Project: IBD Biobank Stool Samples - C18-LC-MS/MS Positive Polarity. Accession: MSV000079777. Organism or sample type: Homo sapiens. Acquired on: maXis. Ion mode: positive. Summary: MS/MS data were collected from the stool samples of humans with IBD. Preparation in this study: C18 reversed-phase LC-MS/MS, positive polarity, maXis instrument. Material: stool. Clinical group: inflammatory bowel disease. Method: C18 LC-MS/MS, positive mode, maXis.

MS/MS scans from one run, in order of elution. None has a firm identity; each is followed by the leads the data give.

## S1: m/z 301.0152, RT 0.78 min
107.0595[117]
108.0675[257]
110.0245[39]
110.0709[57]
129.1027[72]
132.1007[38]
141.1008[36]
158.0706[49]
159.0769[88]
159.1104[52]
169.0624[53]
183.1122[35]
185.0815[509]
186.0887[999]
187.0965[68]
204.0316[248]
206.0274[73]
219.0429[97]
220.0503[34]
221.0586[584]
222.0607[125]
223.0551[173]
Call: Tentative formulas, best first: C10H10ClN4O3S+ (score 0.09, explains 68%). Neutral losses: SO3 to 221.0586.

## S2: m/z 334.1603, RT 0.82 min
110.0707[190] "C5H8N3+"
112.0391[269] "C5H6NO2+"
115.0507[536] "C4H7N2O2+"
129.1026[293]
130.0498[265] "C5H8NO3+"
131.0798[236]
132.0821[208]
132.1009[215] "C6H14NO2+"
136.0762[151] "C8H10NO+"
139.0508[250] "C6H7N2O2+"
157.0600[999] "C6H9N2O3+"
158.0616[164]
159.0911[692] "C10H11N2+"
160.0930[223]
166.0837[152]
170.0578[590] "C8H10O4+•"
175.0704[538] "C6H11N2O4+"
177.1031[205]
185.1660[178]
201.1216[366] "C9H17N2O3+"
203.0644[189] "C7H11N2O5+"
247.1267[196] "C10H19N2O5+"
Call: Best ion formula, uncertain: C13H24N3O7+.
Ranked candidates for C13H23N3O7 [M+H]+: Ser-Asp-Leu, CC(C)CC(NC(=O)C(CC(=O)O)NC(=O)C(N)CO)C(=O)O 0.22 | Ser-Asp-Ile, CCC(C)C(NC(=O)C(CC(=O)O)NC(=O)C(N)CO)C(=O)O 0.11 | Asp-Ser-Leu, CC(C)CC(NC(=O)C(CO)NC(=O)C(N)CC(=O)O)C(=O)O 0.05 | something else 0.62

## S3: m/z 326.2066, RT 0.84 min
110.0717[169] "C5H8N3+"
112.0867[122] "C5H10N3+"
113.0762[74]
116.0693[321] "C5H10NO2+"
120.0791[118]
129.1021[244]
130.0513[84]
136.0746[115] "C8H10NO+"
137.0723[75]
139.0460[70]
156.0726[81]
166.0547[70]
177.0335[83]
181.0599[75] "C8H9N2O3+"
183.1493[256] "C10H19N2O+"
184.1546[95]
187.1038[70]
196.1431[155] "C10H18N3O+"
209.0908[76] "C10H13N2O3+"
211.1419[240] "C11H19N2O2+"
213.1230[999] "C10H17N2O3+"
214.1261[163]
Call: C16H28N3O4+; most likely C16H27N3O4 as [M+H]+. No structure assigned.
Ranked candidates for C16H27N3O4 [M+H]+: Ile-Pro-Pro, CCC(C)C(N)C(=O)N1CCCC1C(=O)N1CCCC1C(=O)O 0.39 | Leu-Pro-Pro, CC(C)CC(N)C(=O)N1CCCC1C(=O)N1CCCC1C(=O)O 0.25 | something else 0.36

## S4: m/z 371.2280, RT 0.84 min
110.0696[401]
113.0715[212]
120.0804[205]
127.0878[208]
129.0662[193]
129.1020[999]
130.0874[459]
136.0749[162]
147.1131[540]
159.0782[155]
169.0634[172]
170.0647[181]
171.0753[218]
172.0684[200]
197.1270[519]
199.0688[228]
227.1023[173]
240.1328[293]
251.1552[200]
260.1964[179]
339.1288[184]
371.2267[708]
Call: By mass alone: 113.0715 C5H9N2O+.

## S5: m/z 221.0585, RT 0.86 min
94.0195[18]
103.0536[231] "C8H7+"
107.0601[100] "C6H7N2+"
108.0682[218] "C6H8N2+•"
110.0711[29]
120.0805[999]
121.0839[51]
130.0592[21]
131.0495[22]
133.0612[22]
149.0594[32]
158.0712[22]
159.0782[73]
166.0860[73]
168.0553[48]
169.0645[47]
170.0682[19]
177.1046[24]
185.0808[323] "C10H9N4+"
186.0889[511] "C10H10N4+•"
187.0920[60]
221.0589[61] "C10H10ClN4+ (precursor)"
Call: C10H10ClN4+; most likely C10H9ClN4 as [M+H]+. No structure assigned.
Ranked candidates for C10H9ClN4 [M+H]+: 4-N-(6-chloropyridazin-3-yl)benzene-1,4-diamine, Nc1ccc(Nc2ccc(Cl)nn2)cc1 0.11 | Nc1ccc(Nc2nccc(Cl)n2)cc1 (in silico) 0.05 | something else 0.84

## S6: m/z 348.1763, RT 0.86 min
102.0546[300] "C4H8NO2+"
110.0701[106] "C5H8N3+"
126.0539[510] "C6H8NO2+"
129.1024[218]
130.0622[79]
132.1002[325] "C6H14NO2+"
136.0764[113] "C8H10NO+"
144.0649[495] "C6H10NO3+"
153.0644[123] "C7H9N2O2+"
154.0492[453] "C7H8NO3+"
155.1181[92] "C8H15N2O+"
157.1332[87] "C8H17N2O+"
171.0748[538] "C7H11N2O3+"
183.1147[127]
189.0866[999] "C7H13N2O4+"
190.0879[88]
197.1284[192] "C10H17N2O2+"
201.1216[91] "C9H17N2O3+"
217.0804[166] "C8H13N2O5+"
225.1212[81] "C11H17N2O3+"
226.1147[79]
243.1350[214]
Call: [M+H]+ of C14H25N3O7; a weak lead is Ser-Glu-Ile, CCC(C)C(NC(=O)C(CCC(=O)O)NC(=O)C(N)CO)C(=O)O or something close to it.
Ranked candidates for C14H25N3O7 [M+H]+: Ser-Glu-Leu, CC(C)CC(NC(=O)C(CCC(=O)O)NC(=O)C(N)CO)C(=O)O 0.12 | Ser-Glu-Ile, CCC(C)C(NC(=O)C(CCC(=O)O)NC(=O)C(N)CO)C(=O)O 0.10 | something else 0.78

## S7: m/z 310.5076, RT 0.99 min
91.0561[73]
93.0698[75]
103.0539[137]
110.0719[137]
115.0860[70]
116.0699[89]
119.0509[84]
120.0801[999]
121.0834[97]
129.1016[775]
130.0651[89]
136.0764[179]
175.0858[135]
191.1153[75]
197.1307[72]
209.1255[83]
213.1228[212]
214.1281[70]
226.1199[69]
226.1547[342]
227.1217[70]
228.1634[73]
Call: By mass alone: 103.0539 C8H7+, 93.0698 C7H9+.

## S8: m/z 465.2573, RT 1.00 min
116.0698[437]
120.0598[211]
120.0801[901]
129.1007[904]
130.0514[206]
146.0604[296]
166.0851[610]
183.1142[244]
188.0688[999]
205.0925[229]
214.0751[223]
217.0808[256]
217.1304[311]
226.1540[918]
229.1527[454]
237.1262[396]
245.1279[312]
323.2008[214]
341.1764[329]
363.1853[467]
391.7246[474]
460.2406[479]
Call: By mass alone: 116.0698 C5H10NO2+.
